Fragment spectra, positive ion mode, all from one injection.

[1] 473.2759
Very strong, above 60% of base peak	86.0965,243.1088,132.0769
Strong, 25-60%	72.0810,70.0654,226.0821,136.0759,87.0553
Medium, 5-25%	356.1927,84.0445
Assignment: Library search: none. Formula: undetermined. By mass alone: 87.0553 C3H7N2O+, 86.0965 C5H12N+, 84.0445 C4H6NO+, 72.0810 C4H10N+, 70.0654 C4H8N+. Commonly read as 84.0445 (glutamate or glutamine fragment), 70.0654 (proline immonium), though other structures fit. Retention time: 1.8 min.

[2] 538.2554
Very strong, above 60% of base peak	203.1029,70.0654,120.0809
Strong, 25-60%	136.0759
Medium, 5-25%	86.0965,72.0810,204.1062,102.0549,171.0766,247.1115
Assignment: Likely formula C24H35N5O9 ([M+H]+, ion C24H36N5O9+). (p = 0.79). Retention time: 1.9 min.
Structure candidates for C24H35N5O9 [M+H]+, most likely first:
CC(O)C(NC(=O)C(N)CO)C(=O)NC(Cc1ccccc1)C(=O)N1CCCC1C(=O)NC(CO)C(=O)O (in silico): 0.11
something else: 0.89
Fragment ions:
m/z 70.0654 C4H8N+
m/z 72.0810 C4H10N+
m/z 86.0965 C5H12N+
m/z 102.0549 C4H8NO2+
m/z 120.0809 C8H10N+
m/z 136.0759 C8H10NO+
m/z 171.0766 C7H11N2O3+
m/z 203.1029 C8H15N2O4+
m/z 247.1115 C18H15O+

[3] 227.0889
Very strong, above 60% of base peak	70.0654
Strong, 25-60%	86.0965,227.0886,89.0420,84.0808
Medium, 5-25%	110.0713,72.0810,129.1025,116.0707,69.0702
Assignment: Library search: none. Formula: undetermined. By mass alone: 116.0707 C5H10NO2+, 84.0808 C5H10N+, 72.0810 C4H10N+, 70.0654 C4H8N+, 69.0702 C5H9+. Commonly read as 84.0808 (lysine or pipecolate immonium), 70.0654 (proline immonium), though other structures fit. Retention time: 1.9 min.

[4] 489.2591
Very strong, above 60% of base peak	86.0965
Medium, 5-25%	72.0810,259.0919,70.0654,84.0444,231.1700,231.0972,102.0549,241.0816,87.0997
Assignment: Likely formula C21H36N4O9 ([M+H]+, ion C21H37N4O9+). A better scan would help confirm this. (p = 0.78). Retention time: 2.0 min.
Fragment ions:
m/z 70.0654 C4H8N+
m/z 72.0810 C4H10N+
m/z 84.0444 C4H6NO+
m/z 86.0965 C5H12N+
m/z 102.0549 C4H8NO2+
m/z 231.0972 C9H15N2O5+
m/z 231.1700 C11H23N2O3+
m/z 241.0816 C10H13N2O5+
m/z 259.0919 C10H15N2O6+

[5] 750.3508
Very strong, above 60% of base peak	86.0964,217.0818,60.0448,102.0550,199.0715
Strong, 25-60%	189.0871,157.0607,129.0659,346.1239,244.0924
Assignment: Likely formula C30H51N7O15 ([M+H]+, ion C30H52N7O15+). Likely class: Carboxylic acids and derivatives. (p = 0.89). Retention time: 2.0 min.
Structure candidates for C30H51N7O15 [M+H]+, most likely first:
CC(C)CC(NC(=O)C(CCC(=O)O)NC(=O)C(CCC(=O)O)NC(=O)C(CO)NC(=O)C(CO)NC(=O)C(N)CO)C(=O)NC(C(=O)O)C(C)C (in silico): 0.11
something else: 0.89
Fragment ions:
m/z 60.0448 C2H6NO+
m/z 86.0964 C5H12N+
m/z 102.0550 C4H8NO2+
m/z 129.0659 C5H9N2O2+
m/z 157.0607 C6H9N2O3+

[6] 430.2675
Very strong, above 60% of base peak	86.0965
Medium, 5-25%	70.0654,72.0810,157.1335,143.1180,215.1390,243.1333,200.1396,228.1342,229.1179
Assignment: Likely formula C19H35N5O6 ([M+H]+, ion C19H36N5O6+). (p = 0.75). Retention time: 2.1 min.
Fragment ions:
m/z 70.0654 C4H8N+
m/z 72.0810 C4H10N+
m/z 86.0965 C5H12N+
m/z 143.1180 C7H15N2O+
m/z 157.1335 C8H17N2O+
m/z 200.1396 C9H18N3O2+
m/z 215.1390 C10H19N2O3+
m/z 228.1342 C10H18N3O3+
m/z 229.1179 C10H17N2O4+
m/z 243.1333 C11H19N2O4+

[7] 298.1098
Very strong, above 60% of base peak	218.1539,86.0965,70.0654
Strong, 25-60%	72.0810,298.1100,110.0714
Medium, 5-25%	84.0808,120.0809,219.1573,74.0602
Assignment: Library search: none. Candidate ion formulas, none certain: C14H20NO4S+, score 0.16. Neutral losses: SO3 to 218.1539. By mass alone: 120.0809 C8H10N+, 86.0965 C5H12N+, 84.0808 C5H10N+, 74.0602 C3H8NO+, 72.0810 C4H10N+, 70.0654 C4H8N+. Commonly read as 120.0809 (phenylalanine immonium), 86.0965 (leucine or isoleucine immonium), 84.0808 (lysine or pipecolate immonium), though other structures fit. Retention time: 2.2 min.

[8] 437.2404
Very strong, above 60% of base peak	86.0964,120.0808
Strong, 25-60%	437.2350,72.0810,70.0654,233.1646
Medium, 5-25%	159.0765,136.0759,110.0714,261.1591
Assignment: Likely formula C21H32N4O6 ([M+H]+, ion C21H33N4O6+). A better scan would help confirm this. (p = 0.87). Retention time: 2.2 min.
Structure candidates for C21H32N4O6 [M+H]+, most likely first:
CC(C)CC(NC(=O)C(N)Cc1ccccc1)C(=O)NC(C)C(=O)NC(CO)C(=O)O (in silico): 0.11
CCC(C)C(NC(=O)C(N)Cc1ccccc1)C(=O)NC(C)C(=O)NC(CO)C(=O)O (in silico): 0.03
something else: 0.86
Fragment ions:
m/z 70.0654 C4H8N+
m/z 72.0810 C4H10N+
m/z 86.0964 C5H12N+
m/z 110.0714 C5H8N3+
m/z 120.0808 C8H10N+
m/z 136.0759 C8H10NO+
m/z 159.0765 C6H11N2O3+
m/z 233.1646 C14H21N2O+
m/z 261.1591 C15H21N2O2+
m/z 437.2350 precursor

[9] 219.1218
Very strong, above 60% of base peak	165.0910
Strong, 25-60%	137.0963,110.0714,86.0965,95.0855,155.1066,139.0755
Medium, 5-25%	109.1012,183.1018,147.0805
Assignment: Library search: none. Formula: undetermined. Neutral losses: 2 H2O to 183.1018, 3 H2O to 165.0910, CH2O2 + H2O to 155.1066. By mass alone: 109.1012 C8H13+, 95.0855 C7H11+, 86.0965 C5H12N+. Commonly read as 86.0965 (leucine or isoleucine immonium), though other structures fit. Retention time: 2.2 min.

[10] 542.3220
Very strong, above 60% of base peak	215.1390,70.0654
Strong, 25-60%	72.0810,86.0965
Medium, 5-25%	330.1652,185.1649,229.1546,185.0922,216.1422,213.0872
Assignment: Tentatively CC(C)CC(N)C(=O)NC(CC(=O)O)C(=O)NC(C(=O)N1CCCC1C(=O)NC(C(=O)O)C(C)C)C(C)C or a related isomer (C25H43N5O8, [M+H]+). (p = 0.52). Retention time: 2.2 min.
Fragment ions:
m/z 70.0654 C4H8N+
m/z 72.0810 C4H10N+
m/z 86.0965 C5H12N+
m/z 185.0922 C8H13N2O3+
m/z 185.1649 C10H21N2O+
m/z 213.0872 C9H13N2O4+
m/z 215.1390 C10H19N2O3+
m/z 229.1546 C11H21N2O3+
m/z 330.1652 C14H24N3O6+

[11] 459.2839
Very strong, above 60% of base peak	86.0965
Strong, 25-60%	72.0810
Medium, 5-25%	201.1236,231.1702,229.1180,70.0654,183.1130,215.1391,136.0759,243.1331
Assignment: Ion formula probably C21H39N4O7+. (p = 0.70). Retention time: 2.2 min.
Fragment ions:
m/z 70.0654 C4H8N+
m/z 72.0810 C4H10N+
m/z 86.0965 C5H12N+
m/z 136.0759 C8H10NO+
m/z 183.1130 C9H15N2O2+
m/z 201.1236 C9H17N2O3+
m/z 215.1391 C10H19N2O3+
m/z 229.1180 C10H17N2O4+
m/z 231.1702 C11H23N2O3+
m/z 243.1331 C11H19N2O4+

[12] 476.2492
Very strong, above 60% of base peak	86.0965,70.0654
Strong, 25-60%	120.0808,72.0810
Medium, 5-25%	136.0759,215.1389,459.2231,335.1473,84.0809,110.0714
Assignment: Ion formula probably C23H34N5O6+. This ion alone may not settle the call. (p = 0.59). Retention time: 2.6 min.
Fragment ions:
m/z 70.0654 C4H8N+
m/z 72.0810 C4H10N+
m/z 84.0809 C5H10N+
m/z 86.0965 C5H12N+
m/z 110.0714 C5H8N3+
m/z 120.0808 C8H10N+
m/z 136.0759 C8H10NO+
m/z 215.1389 C10H19N2O3+
m/z 459.2231 C23H31N4O6+ (NH3 lost)

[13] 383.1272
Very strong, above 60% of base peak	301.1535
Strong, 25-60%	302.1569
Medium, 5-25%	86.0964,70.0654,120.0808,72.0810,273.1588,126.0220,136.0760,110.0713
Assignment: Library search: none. Candidate ion formulas, none certain: C17H23N2O6S+, score 0.24. By mass alone: 120.0808 C8H10N+, 86.0964 C5H12N+, 72.0810 C4H10N+, 70.0654 C4H8N+. Commonly read as 86.0964 (leucine or isoleucine immonium), 70.0654 (proline immonium), though other structures fit. Retention time: 2.6 min.

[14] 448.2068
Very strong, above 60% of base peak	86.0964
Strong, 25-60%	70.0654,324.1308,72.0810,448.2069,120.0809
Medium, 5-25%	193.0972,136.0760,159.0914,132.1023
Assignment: Ion formula probably C20H31N3NaO7+. This ion alone may not settle the call. (p = 0.54). Retention time: 2.7 min.
Fragment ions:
m/z 70.0654 C4H8N+
m/z 72.0810 C4H10N+
m/z 86.0964 C5H12N+
m/z 120.0809 C8H10N+
m/z 132.1023 C6H14NO2+
m/z 136.0760 C8H10NO+
m/z 159.0914 C10H11N2+
m/z 193.0972 C10H13N2O2+
m/z 448.2069 precursor

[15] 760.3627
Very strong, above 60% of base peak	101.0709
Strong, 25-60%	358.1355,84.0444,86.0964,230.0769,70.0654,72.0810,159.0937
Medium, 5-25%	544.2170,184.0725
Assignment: Likely formula C34H49N9O11 ([M+H]+, ion C34H50N9O11+). A better scan would help confirm this. (p = 0.88). Retention time: 2.7 min.
Structure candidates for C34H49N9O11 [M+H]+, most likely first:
CC(C)C(NC(=O)C(NC(=O)C(Cc1c[nH]c2ccccc12)NC(=O)C(CCC(N)=O)NC(=O)C(CC(=O)O)NC(=O)C(N)CC(N)=O)C(C)C)C(=O)O (in silico): 0.16
something else: 0.84
Fragment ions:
m/z 70.0654 C4H8N+
m/z 72.0810 C4H10N+
m/z 84.0444 C4H6NO+
m/z 86.0964 C5H12N+
m/z 101.0709 C4H9N2O+
m/z 184.0725 C7H10N3O3+
m/z 230.0769 C8H12N3O5+

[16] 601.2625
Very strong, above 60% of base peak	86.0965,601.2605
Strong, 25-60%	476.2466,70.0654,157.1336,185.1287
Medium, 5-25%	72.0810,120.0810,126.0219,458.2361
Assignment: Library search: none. Formula: undetermined. By mass alone: 120.0810 C8H10N+, 86.0965 C5H12N+, 72.0810 C4H10N+, 70.0654 C4H8N+. Commonly read as 120.0810 (phenylalanine immonium), 86.0965 (leucine or isoleucine immonium), 70.0654 (proline immonium), though other structures fit. Retention time: 2.7 min.

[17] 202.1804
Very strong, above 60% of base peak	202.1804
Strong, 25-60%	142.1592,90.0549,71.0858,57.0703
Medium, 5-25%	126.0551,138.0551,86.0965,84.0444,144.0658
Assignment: Likely formula C11H23NO2 ([M+H]+, ion C11H24NO2+). Likely class: Carboxylic acids and derivatives. (p = 0.86). Retention time: 2.7 min.
Fragment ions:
m/z 57.0703 C4H9+
m/z 71.0858 C5H11+
m/z 84.0444 C4H6NO+
m/z 86.0965 C5H12N+
m/z 90.0549 C3H8NO2+
m/z 142.1592 C9H20N+ (C2H4O2 lost)
m/z 202.1804 precursor

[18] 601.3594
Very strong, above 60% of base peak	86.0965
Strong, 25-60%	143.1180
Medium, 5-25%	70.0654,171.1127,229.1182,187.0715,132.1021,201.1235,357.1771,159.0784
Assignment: Likely formula C27H48N6O9 ([M+H]+, ion C27H49N6O9+). (p = 0.77). Retention time: 2.8 min.
Fragment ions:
m/z 70.0654 C4H8N+
m/z 86.0965 C5H12N+
m/z 132.1021 C6H14NO2+
m/z 143.1180 C7H15N2O+
m/z 171.1127 C8H15N2O2+
m/z 201.1235 C9H17N2O3+
m/z 357.1771 C15H25N4O6+

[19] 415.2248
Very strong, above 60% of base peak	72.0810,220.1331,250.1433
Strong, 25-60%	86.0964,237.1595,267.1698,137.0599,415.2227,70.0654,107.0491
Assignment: Likely formula C23H30N2O5 ([M+H]+, ion C23H31N2O5+). A better scan would help confirm this. (p = 0.79). Retention time: 2.8 min.
Structure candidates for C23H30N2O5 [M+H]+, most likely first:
COc1cc(CCC(=O)NCCCCNC(=O)CCc2ccc(O)cc2)ccc1O (in silico): 0.15
something else: 0.85
Fragment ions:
m/z 70.0654 C4H8N+
m/z 72.0810 C4H10N+
m/z 86.0964 C5H12N+
m/z 107.0491 C7H7O+
m/z 137.0599 C8H9O2+
m/z 220.1331 C13H18NO2+
m/z 237.1595 C13H21N2O2+
m/z 250.1433 C14H20NO3+
m/z 267.1698 C14H23N2O3+
m/z 415.2227 precursor

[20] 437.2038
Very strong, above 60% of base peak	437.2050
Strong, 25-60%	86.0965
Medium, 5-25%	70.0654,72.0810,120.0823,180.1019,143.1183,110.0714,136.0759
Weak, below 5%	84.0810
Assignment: Likely formula C23H30N2O5 ([M+Na]+, ion C23H30N2NaO5+). This ion alone may not settle the call. (p = 0.89). Retention time: 2.8 min.
Fragment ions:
m/z 70.0654 C4H8N+
m/z 72.0810 C4H10N+
m/z 84.0810 C5H10N+
m/z 86.0965 C5H12N+
m/z 136.0759 C8H10NO+
m/z 143.1183 C7H15N2O+
m/z 180.1019 C10H14NO2+
m/z 437.2050 precursor

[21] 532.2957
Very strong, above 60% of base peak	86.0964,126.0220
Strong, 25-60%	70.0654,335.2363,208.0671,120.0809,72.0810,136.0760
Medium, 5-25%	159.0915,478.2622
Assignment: Likely formula C26H45NO8S ([M+H]+, ion C26H46NO8S+). A better scan would help confirm this. (p = 0.87). Retention time: 2.9 min.
Structure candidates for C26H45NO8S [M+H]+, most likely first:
CC(CCC(=O)NCCS(=O)(=O)O)C1CCC2(O)C3C(O)CC4CC(O)CC(O)C4(C)C3CCC12C: 0.04
CC(CCC(=O)NCCS(=O)(=O)O)C1CCC2C3C(O)C(O)C4CC(O)CCC4(C)C3CC(O)C12C (in silico): 0.03
CC(CCC(=O)NCCS(=O)(=O)O)C1C(O)CC2C3C(O)C(O)C4CC(O)CCC4(C)C3CCC21C (in silico): 0.03
something else: 0.90
Fragment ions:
m/z 70.0654 C4H8N+
m/z 72.0810 C4H10N+
m/z 86.0964 C5H12N+
m/z 120.0809 C8H10N+
m/z 126.0220 C2H8NO3S+
m/z 136.0760 C8H10NO+
m/z 335.2363 C24H31O+
m/z 478.2622 C26H40NO5S+ (3 H2O lost)

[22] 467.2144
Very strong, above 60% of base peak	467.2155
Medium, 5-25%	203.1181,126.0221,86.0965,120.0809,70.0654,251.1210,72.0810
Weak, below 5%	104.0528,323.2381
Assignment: [M+Na]+ of C24H32N2O6; best candidate, uncertain: JBIR-94, COc1cc(CCC(=O)NCCCCNC(=O)CCc2ccc(O)c(OC)c2)ccc1O. This ion alone may not settle the call. (p = 0.51). Retention time: 2.9 min.
Fragment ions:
m/z 70.0654 C4H8N+
m/z 72.0810 C4H10N+
m/z 86.0965 C5H12N+
m/z 120.0809 C8H10N+
m/z 203.1181 C12H15N2O+
m/z 323.2381 C23H31O+
m/z 467.2155 precursor

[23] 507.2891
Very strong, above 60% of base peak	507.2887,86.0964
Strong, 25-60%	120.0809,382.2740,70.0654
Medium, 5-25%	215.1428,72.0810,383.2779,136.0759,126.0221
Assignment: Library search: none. Candidate ion formulas, none certain: C27H43N2O5S+, score 0.22. By mass alone: 120.0809 C8H10N+, 86.0964 C5H12N+, 72.0810 C4H10N+, 70.0654 C4H8N+. Commonly read as 120.0809 (phenylalanine immonium), 86.0964 (leucine or isoleucine immonium), 70.0654 (proline immonium), though other structures fit. Retention time: 2.9 min.

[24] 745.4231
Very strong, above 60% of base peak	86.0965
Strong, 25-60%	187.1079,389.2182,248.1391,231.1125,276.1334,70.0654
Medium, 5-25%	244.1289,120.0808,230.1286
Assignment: Ion formula probably C36H57N8O9+. (p = 0.69). Retention time: 3.0 min.
Fragment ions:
m/z 70.0654 C4H8N+
m/z 86.0965 C5H12N+
m/z 120.0808 C8H10N+
m/z 187.1079 C8H15N2O3+
m/z 230.1286 C13H16N3O+
m/z 231.1125 C13H15N2O2+
m/z 248.1391 C13H18N3O2+
m/z 276.1334 C14H18N3O3+

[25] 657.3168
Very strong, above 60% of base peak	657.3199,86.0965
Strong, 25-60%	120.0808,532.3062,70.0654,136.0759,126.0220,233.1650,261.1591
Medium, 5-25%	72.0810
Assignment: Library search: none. Formula: undetermined. By mass alone: 120.0808 C8H10N+, 86.0965 C5H12N+, 72.0810 C4H10N+, 70.0654 C4H8N+. Commonly read as 120.0808 (phenylalanine immonium), 86.0965 (leucine or isoleucine immonium), 70.0654 (proline immonium), though other structures fit. Retention time: 3.0 min.

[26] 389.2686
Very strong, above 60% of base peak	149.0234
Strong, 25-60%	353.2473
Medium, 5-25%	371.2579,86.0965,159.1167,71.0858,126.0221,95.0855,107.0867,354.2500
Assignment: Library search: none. Formula: undetermined. Neutral losses: H2O to 371.2579, 2 H2O to 353.2473. By mass alone: 159.1167 C12H15+, 107.0867 C8H11+, 95.0855 C7H11+, 86.0965 C5H12N+, 71.0858 C5H11+. Commonly read as 86.0965 (leucine or isoleucine immonium), though other structures fit. Retention time: 3.1 min.

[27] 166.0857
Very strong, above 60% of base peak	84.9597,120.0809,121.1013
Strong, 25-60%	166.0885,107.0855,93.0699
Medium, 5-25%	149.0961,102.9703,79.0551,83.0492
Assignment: Likely formula C9H11NO2 ([M+H]+, ion C9H12NO2+). Much of the strong signal is not assigned to this ion. Retention time: 3.1 min.

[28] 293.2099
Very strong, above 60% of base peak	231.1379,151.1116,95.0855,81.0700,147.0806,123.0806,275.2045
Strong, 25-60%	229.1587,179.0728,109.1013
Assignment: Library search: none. Formula: undetermined. By mass alone: 109.1013 C8H13+, 95.0855 C7H11+, 81.0700 C6H9+. Retention time: 3.1 min.

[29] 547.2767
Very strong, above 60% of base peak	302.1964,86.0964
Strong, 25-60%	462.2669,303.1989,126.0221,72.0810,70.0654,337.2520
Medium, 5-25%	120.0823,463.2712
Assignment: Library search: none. Formula: undetermined. By mass alone: 86.0964 C5H12N+, 72.0810 C4H10N+, 70.0654 C4H8N+. Commonly read as 86.0964 (leucine or isoleucine immonium), 70.0654 (proline immonium), though other structures fit. Retention time: 3.2 min.

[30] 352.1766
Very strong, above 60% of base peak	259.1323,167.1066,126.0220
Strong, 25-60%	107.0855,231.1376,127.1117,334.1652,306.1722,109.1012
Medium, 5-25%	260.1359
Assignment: Likely formula C15H29NO6S ([M+H]+, ion C15H30NO6S+). (p = 0.80). Retention time: 3.3 min.
Structure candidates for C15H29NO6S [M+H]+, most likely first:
O=C(O)CCCCCCCCCCCC(=O)NCCS(=O)(=O)O (in silico): 0.16
something else: 0.84
Fragment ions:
m/z 107.0855 C8H11+
m/z 109.1012 C8H13+
m/z 126.0220 C2H8NO3S+
m/z 127.1117 C8H15O+
m/z 167.1066 C10H15O2+
m/z 306.1722 C14H28NO4S+ (CH2O2 lost)

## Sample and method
Source: Mus musculus
Acquired on: Q-Exactive
Preparation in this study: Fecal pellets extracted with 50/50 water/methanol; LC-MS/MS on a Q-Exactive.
Treatment: room air control
Time: collection 5
Genotype: LDLR knockout
Material: feces
Extract: 50/50 water/methanol
Latitude and longitude as deposited: 32.84 N, 117.26 W
Cage: 7
Medium: high-fat diet
Setting: On counter
Dose: 6 weeks
Data set: Mouse Fecal Metabolites
Keywords: Mouse, Fecal, Feces
